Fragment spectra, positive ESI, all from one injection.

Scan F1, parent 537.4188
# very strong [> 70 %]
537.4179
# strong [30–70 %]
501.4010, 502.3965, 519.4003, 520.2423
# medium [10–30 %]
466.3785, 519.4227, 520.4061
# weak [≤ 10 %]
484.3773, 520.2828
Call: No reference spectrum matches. Formula: undetermined. It comes off at 68 s.

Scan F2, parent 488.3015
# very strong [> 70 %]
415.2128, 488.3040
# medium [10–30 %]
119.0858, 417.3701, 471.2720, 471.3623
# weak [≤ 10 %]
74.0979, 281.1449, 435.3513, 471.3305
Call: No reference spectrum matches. Candidate ion formulas, none certain: C28H42NO6+, score 0.32. Precursor loses NH3 to 471.2720. Small ions: 119.0858 C9H11+. It comes off at 67 s.

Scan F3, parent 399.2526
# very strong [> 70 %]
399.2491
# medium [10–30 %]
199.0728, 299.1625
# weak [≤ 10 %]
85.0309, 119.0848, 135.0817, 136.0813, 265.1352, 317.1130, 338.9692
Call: Tentatively Tri(butoxyethyl)phosphate, CCCCOCCOP(=O)(OCCOCCCC)OCCOCCCC (C18H39O7P, [M+H]+). (p = 0.58). It comes off at 69 s.
Peaks:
399.2491 C18H40O7P+ precursor
299.1625 C12H28O6P+
199.0728 C6H16O5P+
119.0848 C9H11+
Ranked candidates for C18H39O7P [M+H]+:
Tri(butoxyethyl)phosphate, CCCCOCCOP(=O)(OCCOCCCC)OCCOCCCC: 0.69
tris[1-(2-methylpropoxy)ethyl] phosphate, CC(C)COC(C)OP(=O)(OC(C)OCC(C)C)OC(C)OCC(C)C: 0.07
tris(1-propoxypropyl) phosphate, CCCOC(CC)OP(=O)(OC(CC)OCCC)OC(CC)OCCC: 0.04
none of these: 0.20

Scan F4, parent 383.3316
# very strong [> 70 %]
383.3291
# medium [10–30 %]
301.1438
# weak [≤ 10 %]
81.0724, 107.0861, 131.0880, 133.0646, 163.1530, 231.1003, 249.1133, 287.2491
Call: Tentative composition C27H43O+. The call may need more than this one scan. It comes off at 69 s.

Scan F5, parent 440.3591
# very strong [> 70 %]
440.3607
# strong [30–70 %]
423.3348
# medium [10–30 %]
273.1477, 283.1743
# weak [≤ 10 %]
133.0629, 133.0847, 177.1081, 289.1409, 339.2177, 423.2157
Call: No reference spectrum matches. Formula: undetermined. It comes off at 67 s.

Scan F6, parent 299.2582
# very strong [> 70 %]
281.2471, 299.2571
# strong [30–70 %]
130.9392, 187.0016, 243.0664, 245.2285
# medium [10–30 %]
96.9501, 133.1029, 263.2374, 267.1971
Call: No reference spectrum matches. Formula: undetermined. Precursor loses H2O to 281.2471. It comes off at 68 s.

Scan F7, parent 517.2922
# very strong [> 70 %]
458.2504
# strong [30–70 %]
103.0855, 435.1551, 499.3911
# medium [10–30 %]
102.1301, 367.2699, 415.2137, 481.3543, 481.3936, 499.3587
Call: Tentative composition C24H47NaO8P+. Another ion of the same compound would help confirm this. It comes off at 68 s.

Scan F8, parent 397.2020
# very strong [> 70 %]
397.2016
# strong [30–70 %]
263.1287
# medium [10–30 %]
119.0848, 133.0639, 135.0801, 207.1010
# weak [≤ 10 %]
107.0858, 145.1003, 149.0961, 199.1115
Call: Tentative composition C24H29O5+. (p = 0.58). It comes off at 69 s.
Peaks:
397.2016 C24H29O5+ precursor
263.1287 C15H19O4+
207.1010 C12H15O3+
199.1115 C14H15O+
149.0961 C10H13O+
145.1003 C11H13+
135.0801 C9H11O+
133.0639 C9H9O+
119.0848 C9H11+
107.0858 C8H11+
Ranked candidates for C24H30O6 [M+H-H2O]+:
Dimethyldibenzylidene sorbitol, Cc1ccc(C2OC3COC(c4ccc(C)c(C)c4)OC3C(C(O)CO)O2)cc1C: 0.10
Cc1cc(C)cc(C2OC3COC(c4cc(C)cc(C)c4)OC3C(C(O)CO)O2)c1: 0.03
none of these: 0.87

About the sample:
Organism: Homo sapiens
Method: reversed-phase LC-MS QTOF positive mode
Clinical group: Pre-diabetic
Material: plasma
Neuropathy: Neuropathy
Title: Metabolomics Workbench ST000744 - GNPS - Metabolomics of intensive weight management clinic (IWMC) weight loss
